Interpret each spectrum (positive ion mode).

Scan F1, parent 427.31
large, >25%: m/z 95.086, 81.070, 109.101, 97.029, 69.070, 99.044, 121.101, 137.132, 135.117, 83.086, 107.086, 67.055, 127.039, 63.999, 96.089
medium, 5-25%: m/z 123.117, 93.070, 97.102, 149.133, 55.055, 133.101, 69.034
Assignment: Low-mass fragments fit 149.133 C11H17+, 137.132 C10H17+, 127.039 C6H7O3+, 109.101 C8H13+, 107.086 C8H11+, 99.044 C5H7O2+, 97.102 C7H13+, 97.029 C5H5O2+, 95.086 C7H11+, 93.070 C7H9+, 83.086 C6H11+, 81.070 C6H9+, 69.070 C5H9+, 69.034 C4H5O+, 67.055 C5H7+. No formula scored well. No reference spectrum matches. Elutes at 417 s.

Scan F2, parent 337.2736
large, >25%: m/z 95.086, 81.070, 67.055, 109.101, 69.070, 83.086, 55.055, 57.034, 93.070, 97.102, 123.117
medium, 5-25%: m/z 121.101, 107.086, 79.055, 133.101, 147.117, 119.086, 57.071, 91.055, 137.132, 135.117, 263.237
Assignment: Low-mass fragments fit 137.132 C10H17+, 119.086 C9H11+, 109.101 C8H13+, 107.086 C8H11+, 97.102 C7H13+, 95.086 C7H11+, 93.070 C7H9+, 91.055 C7H7+, 83.086 C6H11+, 81.070 C6H9+, 79.055 C6H7+, 69.070 C5H9+, 67.055 C5H7+. No formula scored well. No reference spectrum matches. Elutes at 419 s.

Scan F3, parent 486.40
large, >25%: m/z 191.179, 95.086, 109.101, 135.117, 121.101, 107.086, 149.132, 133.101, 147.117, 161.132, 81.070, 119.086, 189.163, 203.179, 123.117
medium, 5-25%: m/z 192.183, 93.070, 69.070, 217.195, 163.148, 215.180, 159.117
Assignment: Low-mass fragments fit 163.148 C12H19+, 161.132 C12H17+, 159.117 C12H15+, 149.132 C11H17+, 119.086 C9H11+, 109.101 C8H13+, 107.086 C8H11+, 95.086 C7H11+, 93.070 C7H9+, 81.070 C6H9+, 69.070 C5H9+. No formula scored well. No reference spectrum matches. Elutes at 425 s.

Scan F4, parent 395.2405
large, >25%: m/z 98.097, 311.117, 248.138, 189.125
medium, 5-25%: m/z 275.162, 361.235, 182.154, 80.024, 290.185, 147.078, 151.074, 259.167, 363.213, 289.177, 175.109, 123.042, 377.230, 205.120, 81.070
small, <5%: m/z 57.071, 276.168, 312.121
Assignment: Low-mass fragments fit 98.097 C6H12N+, 81.070 C6H9+. No formula scored well. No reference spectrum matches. Elutes at 429 s.

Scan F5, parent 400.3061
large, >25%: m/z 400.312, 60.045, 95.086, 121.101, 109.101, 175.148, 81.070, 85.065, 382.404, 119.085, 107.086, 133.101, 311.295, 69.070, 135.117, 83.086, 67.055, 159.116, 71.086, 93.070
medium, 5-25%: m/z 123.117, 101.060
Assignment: Low-mass fragments fit 119.085 C9H11+, 109.101 C8H13+, 107.086 C8H11+, 101.060 C5H9O2+, 95.086 C7H11+, 93.070 C7H9+, 85.065 C5H9O+, 83.086 C6H11+, 81.070 C6H9+, 71.086 C5H11+, 69.070 C5H9+, 67.055 C5H7+, 60.045 C2H6NO+. No formula scored well. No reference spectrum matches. Elutes at 429 s.

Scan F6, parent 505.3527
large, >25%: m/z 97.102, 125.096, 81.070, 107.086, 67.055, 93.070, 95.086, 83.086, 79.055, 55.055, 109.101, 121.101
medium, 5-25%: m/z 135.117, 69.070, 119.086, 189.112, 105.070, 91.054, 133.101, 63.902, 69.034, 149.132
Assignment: Low-mass fragments fit 149.132 C11H17+, 125.096 C8H13O+, 119.086 C9H11+, 109.101 C8H13+, 107.086 C8H11+, 105.070 C8H9+, 97.102 C7H13+, 95.086 C7H11+, 93.070 C7H9+, 91.054 C7H7+, 83.086 C6H11+, 81.070 C6H9+, 79.055 C6H7+, 69.070 C5H9+, 69.034 C4H5O+, 67.055 C5H7+. No formula scored well. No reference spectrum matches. Elutes at 430 s.

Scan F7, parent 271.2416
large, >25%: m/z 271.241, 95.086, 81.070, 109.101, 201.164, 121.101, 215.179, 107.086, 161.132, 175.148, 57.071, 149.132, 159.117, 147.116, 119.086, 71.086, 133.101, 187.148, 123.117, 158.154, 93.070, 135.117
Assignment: Low-mass fragments fit 161.132 C12H17+, 159.117 C12H15+, 149.132 C11H17+, 119.086 C9H11+, 109.101 C8H13+, 107.086 C8H11+, 95.086 C7H11+, 93.070 C7H9+, 81.070 C6H9+, 71.086 C5H11+, 57.071 C4H9+. No formula scored well. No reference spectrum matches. Elutes at 433 s.

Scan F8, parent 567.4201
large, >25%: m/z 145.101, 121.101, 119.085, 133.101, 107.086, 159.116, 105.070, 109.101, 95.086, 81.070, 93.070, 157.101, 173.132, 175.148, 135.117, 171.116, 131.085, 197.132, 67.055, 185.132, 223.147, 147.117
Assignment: Low-mass fragments fit 173.132 C13H17+, 171.116 C13H15+, 159.116 C12H15+, 157.101 C12H13+, 131.085 C10H11+, 119.085 C9H11+, 109.101 C8H13+, 107.086 C8H11+, 105.070 C8H9+, 95.086 C7H11+, 93.070 C7H9+, 81.070 C6H9+, 67.055 C5H7+. No formula scored well. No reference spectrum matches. Elutes at 435 s.

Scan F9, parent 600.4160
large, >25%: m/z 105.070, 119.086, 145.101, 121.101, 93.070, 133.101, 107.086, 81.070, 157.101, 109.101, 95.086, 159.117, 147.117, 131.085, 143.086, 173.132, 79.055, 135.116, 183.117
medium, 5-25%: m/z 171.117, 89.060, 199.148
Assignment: Low-mass fragments fit 173.132 C13H17+, 171.117 C13H15+, 159.117 C12H15+, 157.101 C12H13+, 143.086 C11H11+, 131.085 C10H11+, 119.086 C9H11+, 109.101 C8H13+, 107.086 C8H11+, 105.070 C8H9+, 95.086 C7H11+, 93.070 C7H9+, 89.060 C4H9O2+, 81.070 C6H9+, 79.055 C6H7+. Possible markers: 89.060 (polyethylene glycol unit). No formula scored well. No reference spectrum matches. Elutes at 436 s.

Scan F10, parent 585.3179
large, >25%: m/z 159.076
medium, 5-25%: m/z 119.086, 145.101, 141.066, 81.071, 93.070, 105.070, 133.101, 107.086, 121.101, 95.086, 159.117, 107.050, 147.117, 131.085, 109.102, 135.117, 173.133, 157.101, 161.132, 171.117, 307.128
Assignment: Low-mass fragments fit 173.133 C13H17+, 171.117 C13H15+, 161.132 C12H17+, 159.117 C12H15+, 159.076 C6H11N2O3+, 157.101 C12H13+, 141.066 C6H9N2O2+, 131.085 C10H11+, 119.086 C9H11+, 109.102 C8H13+, 107.086 C8H11+, 107.050 C7H7O+, 105.070 C8H9+, 95.086 C7H11+, 93.070 C7H9+, 81.071 C6H9+. No formula scored well. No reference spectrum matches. Elutes at 438 s.

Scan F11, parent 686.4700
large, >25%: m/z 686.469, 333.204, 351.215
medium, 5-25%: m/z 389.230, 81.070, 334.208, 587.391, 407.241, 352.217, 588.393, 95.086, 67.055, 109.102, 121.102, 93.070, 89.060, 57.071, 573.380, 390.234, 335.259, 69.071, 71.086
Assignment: Low-mass fragments fit 109.102 C8H13+, 95.086 C7H11+, 93.070 C7H9+, 89.060 C4H9O2+, 81.070 C6H9+, 67.055 C5H7+. Possible markers: 89.060 (polyethylene glycol unit). No formula scored well. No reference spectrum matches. Elutes at 441 s.

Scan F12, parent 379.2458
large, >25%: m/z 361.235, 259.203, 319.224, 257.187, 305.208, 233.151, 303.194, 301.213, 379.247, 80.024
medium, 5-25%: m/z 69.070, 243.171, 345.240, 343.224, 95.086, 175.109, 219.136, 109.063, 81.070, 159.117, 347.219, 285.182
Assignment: Low-mass fragments fit 159.117 C12H15+, 95.086 C7H11+, 81.070 C6H9+, 80.024 C3H2N3+, 69.070 C5H9+. No formula scored well. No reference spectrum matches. Elutes at 442 s.

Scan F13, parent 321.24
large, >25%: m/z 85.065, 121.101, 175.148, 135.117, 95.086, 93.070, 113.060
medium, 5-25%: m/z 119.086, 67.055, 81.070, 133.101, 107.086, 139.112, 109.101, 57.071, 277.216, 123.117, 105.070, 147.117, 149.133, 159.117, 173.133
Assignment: Low-mass fragments fit 139.112 C9H15O+, 119.086 C9H11+, 113.060 C6H9O2+, 109.101 C8H13+, 107.086 C8H11+, 105.070 C8H9+, 95.086 C7H11+, 93.070 C7H9+, 85.065 C5H9O+, 81.070 C6H9+, 67.055 C5H7+. No formula scored well. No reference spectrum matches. Elutes at 443 s.

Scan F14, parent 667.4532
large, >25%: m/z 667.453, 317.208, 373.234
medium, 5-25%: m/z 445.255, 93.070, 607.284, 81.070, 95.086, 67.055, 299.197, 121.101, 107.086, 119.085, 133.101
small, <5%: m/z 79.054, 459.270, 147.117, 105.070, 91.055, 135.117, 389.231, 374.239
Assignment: Low-mass fragments fit 119.085 C9H11+, 107.086 C8H11+, 105.070 C8H9+, 95.086 C7H11+, 93.070 C7H9+, 91.055 C7H7+, 81.070 C6H9+, 79.054 C6H7+, 67.055 C5H7+. No formula scored well. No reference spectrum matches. Elutes at 445 s.

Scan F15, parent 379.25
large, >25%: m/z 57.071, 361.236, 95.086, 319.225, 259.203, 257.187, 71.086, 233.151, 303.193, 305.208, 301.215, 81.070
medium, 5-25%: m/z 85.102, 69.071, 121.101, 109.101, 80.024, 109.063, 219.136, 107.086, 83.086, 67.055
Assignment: Low-mass fragments fit 109.101 C8H13+, 107.086 C8H11+, 95.086 C7H11+, 85.102 C6H13+, 83.086 C6H11+, 81.070 C6H9+, 80.024 C3H2N3+, 71.086 C5H11+, 69.071 C5H9+, 67.055 C5H7+. No formula scored well. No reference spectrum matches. Elutes at 445 s.

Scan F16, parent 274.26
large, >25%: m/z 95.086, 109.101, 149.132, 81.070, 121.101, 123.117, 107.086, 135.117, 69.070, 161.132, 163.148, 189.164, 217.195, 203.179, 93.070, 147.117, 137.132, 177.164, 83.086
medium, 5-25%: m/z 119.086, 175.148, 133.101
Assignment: Best ion formula, uncertain: C20H33+. The selected precursor is its M+1 isotope peak. Confidence 0.76. Elutes at 448 s.

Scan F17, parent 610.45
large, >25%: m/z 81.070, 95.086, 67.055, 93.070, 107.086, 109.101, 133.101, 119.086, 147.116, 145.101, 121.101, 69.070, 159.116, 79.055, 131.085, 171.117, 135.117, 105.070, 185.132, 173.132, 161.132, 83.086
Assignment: Low-mass fragments fit 173.132 C13H17+, 171.117 C13H15+, 161.132 C12H17+, 159.116 C12H15+, 131.085 C10H11+, 119.086 C9H11+, 109.101 C8H13+, 107.086 C8H11+, 105.070 C8H9+, 95.086 C7H11+, 93.070 C7H9+, 83.086 C6H11+, 81.070 C6H9+, 79.055 C6H7+, 69.070 C5H9+, 67.055 C5H7+. No formula scored well. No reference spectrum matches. Elutes at 449 s.

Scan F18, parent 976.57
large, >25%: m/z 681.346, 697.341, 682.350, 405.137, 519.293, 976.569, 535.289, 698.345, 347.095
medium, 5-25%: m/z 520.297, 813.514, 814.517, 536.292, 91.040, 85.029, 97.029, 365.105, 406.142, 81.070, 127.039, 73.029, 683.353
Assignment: Low-mass fragments fit 127.039 C6H7O3+, 97.029 C5H5O2+, 91.040 C3H7O3+, 85.029 C4H5O2+, 81.070 C6H9+, 73.029 C3H5O2+. No formula scored well. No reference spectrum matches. Elutes at 450 s.

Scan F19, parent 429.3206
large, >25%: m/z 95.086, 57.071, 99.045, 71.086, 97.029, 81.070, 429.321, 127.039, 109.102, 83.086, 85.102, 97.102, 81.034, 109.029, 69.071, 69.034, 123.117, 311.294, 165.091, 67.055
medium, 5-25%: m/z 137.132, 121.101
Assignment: Low-mass fragments fit 165.091 C10H13O2+, 137.132 C10H17+, 127.039 C6H7O3+, 109.102 C8H13+, 109.029 C6H5O2+, 99.045 C5H7O2+, 97.102 C7H13+, 97.029 C5H5O2+, 95.086 C7H11+, 85.102 C6H13+, 83.086 C6H11+, 81.070 C6H9+, 81.034 C5H5O+, 71.086 C5H11+, 69.071 C5H9+, 69.034 C4H5O+. No formula scored well. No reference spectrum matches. Elutes at 453 s.

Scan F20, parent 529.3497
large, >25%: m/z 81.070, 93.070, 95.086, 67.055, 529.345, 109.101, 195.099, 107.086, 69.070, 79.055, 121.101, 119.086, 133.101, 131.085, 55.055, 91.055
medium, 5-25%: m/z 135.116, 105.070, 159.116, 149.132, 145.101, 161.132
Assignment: Low-mass fragments fit 161.132 C12H17+, 149.132 C11H17+, 131.085 C10H11+, 119.086 C9H11+, 109.101 C8H13+, 107.086 C8H11+, 105.070 C8H9+, 95.086 C7H11+, 93.070 C7H9+, 91.055 C7H7+, 81.070 C6H9+, 79.055 C6H7+, 69.070 C5H9+, 67.055 C5H7+, 55.055 C4H7+. Possible markers: 91.055 (benzyl or tropylium). No formula scored well. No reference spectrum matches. Elutes at 455 s.

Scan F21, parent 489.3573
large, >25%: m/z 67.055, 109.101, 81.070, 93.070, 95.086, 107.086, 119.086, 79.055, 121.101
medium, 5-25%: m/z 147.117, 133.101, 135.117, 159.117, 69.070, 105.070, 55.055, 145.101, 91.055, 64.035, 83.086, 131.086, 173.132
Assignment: Low-mass fragments fit 173.132 C13H17+, 159.117 C12H15+, 131.086 C10H11+, 119.086 C9H11+, 109.101 C8H13+, 107.086 C8H11+, 105.070 C8H9+, 95.086 C7H11+, 93.070 C7H9+, 91.055 C7H7+, 83.086 C6H11+, 81.070 C6H9+, 79.055 C6H7+, 69.070 C5H9+, 67.055 C5H7+, 55.055 C4H7+. Possible markers: 91.055 (benzyl or tropylium). No formula scored well. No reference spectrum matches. Elutes at 456 s.

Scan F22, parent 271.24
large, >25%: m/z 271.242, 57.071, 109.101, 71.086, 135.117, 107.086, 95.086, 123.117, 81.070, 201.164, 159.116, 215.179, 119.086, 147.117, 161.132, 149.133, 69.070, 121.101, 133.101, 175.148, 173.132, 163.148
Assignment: Low-mass fragments fit 161.132 C12H17+, 159.116 C12H15+, 149.133 C11H17+, 109.101 C8H13+, 107.086 C8H11+, 95.086 C7H11+, 81.070 C6H9+, 71.086 C5H11+, 69.070 C5H9+. No formula scored well. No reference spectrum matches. Elutes at 459 s.

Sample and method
Sample origin: Euphorbiaceae
Mass spectrometer: Q-Exactive Plus
Preparation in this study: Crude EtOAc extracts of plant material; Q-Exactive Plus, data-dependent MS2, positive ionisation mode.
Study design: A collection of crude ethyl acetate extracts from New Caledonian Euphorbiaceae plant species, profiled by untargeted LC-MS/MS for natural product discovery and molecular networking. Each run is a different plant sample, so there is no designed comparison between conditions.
Setting: New Caledonia
Extract: ethyl acetate
Material: plant crude extract
Method: Q-Exactive Plus, ddMS2, positive mode
Project: New Caledonian Euphorbiaceae part1
